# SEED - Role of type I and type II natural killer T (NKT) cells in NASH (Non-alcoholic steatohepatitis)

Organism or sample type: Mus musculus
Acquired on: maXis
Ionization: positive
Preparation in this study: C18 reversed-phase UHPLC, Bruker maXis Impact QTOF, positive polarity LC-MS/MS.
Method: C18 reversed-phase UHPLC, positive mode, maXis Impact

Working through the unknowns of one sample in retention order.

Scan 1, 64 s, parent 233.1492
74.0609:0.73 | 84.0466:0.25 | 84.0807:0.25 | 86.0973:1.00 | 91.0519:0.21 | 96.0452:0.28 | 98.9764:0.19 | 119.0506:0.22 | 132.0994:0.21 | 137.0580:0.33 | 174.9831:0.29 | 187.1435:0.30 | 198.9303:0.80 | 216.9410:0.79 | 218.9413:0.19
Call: Best ion formula, uncertain: C10H21N2O4+. The call may need more than this one scan. Much of the strong signal is not assigned to this ion.

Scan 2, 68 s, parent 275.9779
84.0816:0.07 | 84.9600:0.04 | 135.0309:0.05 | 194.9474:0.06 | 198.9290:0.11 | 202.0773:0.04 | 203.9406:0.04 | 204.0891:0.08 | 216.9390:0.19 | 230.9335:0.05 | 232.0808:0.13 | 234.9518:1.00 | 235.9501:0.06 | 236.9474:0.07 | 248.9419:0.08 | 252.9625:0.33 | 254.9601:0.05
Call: Reads as inorganic or metal-containing ion.

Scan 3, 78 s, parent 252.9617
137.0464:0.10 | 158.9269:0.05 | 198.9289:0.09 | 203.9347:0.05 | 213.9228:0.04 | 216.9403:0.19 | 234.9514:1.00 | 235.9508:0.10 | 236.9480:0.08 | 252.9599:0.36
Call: Reads as inorganic or metal-containing ion.

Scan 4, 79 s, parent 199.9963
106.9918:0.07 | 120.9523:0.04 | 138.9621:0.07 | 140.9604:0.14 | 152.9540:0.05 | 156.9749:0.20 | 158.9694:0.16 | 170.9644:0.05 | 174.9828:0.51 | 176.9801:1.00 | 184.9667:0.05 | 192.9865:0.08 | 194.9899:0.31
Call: Reads as inorganic or metal-containing ion.

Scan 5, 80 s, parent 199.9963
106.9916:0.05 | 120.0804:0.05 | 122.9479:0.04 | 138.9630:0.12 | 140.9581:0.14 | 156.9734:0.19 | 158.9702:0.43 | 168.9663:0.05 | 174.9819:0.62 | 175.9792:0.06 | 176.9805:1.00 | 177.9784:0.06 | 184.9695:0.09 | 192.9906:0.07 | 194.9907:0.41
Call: Reads as inorganic or metal-containing ion.

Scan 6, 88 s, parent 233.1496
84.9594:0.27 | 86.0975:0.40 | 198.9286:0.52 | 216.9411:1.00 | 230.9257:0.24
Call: Best ion formula, uncertain: C10H21N2O4+. Much of the strong signal is not assigned to this ion.

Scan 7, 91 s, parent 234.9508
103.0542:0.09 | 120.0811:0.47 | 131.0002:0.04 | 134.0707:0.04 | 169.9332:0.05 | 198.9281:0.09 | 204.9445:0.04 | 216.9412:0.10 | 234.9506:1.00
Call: Reads as inorganic or metal-containing ion. This scan alone may not settle the call.

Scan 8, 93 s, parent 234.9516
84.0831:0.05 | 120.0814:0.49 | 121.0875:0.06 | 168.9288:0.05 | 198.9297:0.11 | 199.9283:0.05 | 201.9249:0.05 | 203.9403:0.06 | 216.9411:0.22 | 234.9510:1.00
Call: Reads as inorganic or metal-containing ion. This scan alone may not settle the call.

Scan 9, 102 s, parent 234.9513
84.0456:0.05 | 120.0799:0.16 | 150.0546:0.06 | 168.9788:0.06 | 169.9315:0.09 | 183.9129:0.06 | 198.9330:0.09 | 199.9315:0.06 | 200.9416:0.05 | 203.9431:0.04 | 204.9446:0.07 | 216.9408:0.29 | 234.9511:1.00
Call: Reads as inorganic or metal-containing ion.

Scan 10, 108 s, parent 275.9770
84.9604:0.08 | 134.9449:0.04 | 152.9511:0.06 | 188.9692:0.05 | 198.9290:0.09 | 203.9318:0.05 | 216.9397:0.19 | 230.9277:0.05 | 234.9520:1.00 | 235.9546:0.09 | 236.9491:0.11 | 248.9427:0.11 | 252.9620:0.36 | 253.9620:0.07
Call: Reads as inorganic or metal-containing ion.

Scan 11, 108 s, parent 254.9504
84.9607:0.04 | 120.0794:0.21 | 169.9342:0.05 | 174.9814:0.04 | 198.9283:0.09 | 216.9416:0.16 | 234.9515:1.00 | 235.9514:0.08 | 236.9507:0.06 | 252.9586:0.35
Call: Reads as inorganic or metal-containing ion.

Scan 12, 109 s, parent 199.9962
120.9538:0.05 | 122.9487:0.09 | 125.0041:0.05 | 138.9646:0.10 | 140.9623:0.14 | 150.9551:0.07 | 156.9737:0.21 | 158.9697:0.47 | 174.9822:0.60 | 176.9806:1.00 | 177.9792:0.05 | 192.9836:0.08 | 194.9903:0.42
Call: Reads as inorganic or metal-containing ion.

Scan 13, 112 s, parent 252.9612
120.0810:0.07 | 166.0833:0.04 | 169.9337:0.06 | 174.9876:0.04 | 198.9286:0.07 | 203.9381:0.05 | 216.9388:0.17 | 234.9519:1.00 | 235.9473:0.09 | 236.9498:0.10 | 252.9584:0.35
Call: Reads as inorganic or metal-containing ion.

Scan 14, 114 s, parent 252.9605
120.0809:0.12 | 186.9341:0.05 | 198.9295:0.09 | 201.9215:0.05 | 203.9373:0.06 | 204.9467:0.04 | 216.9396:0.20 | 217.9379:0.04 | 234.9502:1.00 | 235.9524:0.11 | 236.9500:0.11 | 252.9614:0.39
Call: Reads as inorganic or metal-containing ion.

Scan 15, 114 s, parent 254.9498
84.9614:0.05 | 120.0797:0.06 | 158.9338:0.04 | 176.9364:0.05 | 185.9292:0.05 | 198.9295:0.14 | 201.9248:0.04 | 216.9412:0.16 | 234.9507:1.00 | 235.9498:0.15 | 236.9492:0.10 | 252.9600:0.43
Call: Reads as inorganic or metal-containing ion.

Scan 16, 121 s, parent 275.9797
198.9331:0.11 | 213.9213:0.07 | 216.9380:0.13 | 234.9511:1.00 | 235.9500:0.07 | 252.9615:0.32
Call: Reads as inorganic or metal-containing ion.

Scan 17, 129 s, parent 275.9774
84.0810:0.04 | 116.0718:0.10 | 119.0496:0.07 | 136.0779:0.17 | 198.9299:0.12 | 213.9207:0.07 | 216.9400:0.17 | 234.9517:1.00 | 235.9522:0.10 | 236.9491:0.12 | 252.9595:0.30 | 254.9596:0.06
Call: Reads as inorganic or metal-containing ion.

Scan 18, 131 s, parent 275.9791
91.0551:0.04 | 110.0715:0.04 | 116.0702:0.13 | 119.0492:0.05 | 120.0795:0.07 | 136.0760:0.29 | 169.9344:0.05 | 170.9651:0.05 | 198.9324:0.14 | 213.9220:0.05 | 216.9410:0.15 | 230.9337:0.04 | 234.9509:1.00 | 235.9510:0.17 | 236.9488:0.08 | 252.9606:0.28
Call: Reads as inorganic or metal-containing ion.

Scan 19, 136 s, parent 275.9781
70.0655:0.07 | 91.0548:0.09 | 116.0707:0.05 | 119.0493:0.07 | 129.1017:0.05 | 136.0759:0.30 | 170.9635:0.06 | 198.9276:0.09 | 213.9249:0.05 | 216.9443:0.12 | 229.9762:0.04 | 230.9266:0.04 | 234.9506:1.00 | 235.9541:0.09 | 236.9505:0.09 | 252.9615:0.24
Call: Reads as inorganic or metal-containing ion.

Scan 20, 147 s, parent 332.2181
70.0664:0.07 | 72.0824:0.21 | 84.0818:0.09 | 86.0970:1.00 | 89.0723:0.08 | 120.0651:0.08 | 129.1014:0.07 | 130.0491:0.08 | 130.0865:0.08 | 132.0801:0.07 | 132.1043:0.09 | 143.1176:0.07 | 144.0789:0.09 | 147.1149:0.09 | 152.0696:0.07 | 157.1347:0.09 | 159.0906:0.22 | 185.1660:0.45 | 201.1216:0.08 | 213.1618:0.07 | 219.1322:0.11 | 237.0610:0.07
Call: Likely formula C15H29N3O5 ([M+H]+, ion C15H30N3O5+). This scan alone may not settle the call.
Possible structures for C15H29N3O5 [M+H]+ (probability): Leu-Val-Thr, CC(C)CC(N)C(=O)NC(C(=O)NC(C(=O)O)C(C)O)C(C)C: 8% | Ile-Val-Thr, CCC(C)C(N)C(=O)NC(C(=O)NC(C(=O)O)C(C)O)C(C)C: 3% | none of these: 89%

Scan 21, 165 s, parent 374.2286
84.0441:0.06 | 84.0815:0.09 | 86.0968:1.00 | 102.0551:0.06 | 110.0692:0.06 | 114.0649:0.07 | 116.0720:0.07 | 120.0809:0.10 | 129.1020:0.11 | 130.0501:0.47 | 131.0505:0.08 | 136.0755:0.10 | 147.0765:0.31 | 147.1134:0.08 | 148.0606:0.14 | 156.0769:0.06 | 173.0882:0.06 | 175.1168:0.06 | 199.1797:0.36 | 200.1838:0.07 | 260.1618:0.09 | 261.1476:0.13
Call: Tentatively Leu-Ile-Glu, CCC(C)C(NC(=O)C(N)CC(C)C)C(=O)NC(CCC(=O)O)C(=O)O or a related isomer (C17H31N3O6, [M+H]+).

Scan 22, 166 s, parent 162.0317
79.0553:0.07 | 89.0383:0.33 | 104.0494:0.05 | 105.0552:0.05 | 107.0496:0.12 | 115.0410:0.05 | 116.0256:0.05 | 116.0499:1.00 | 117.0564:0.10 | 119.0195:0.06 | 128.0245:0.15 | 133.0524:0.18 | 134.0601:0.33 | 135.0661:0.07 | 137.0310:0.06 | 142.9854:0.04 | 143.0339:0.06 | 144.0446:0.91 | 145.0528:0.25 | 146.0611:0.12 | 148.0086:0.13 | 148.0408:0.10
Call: Small ions: 89.0383 C7H5+.
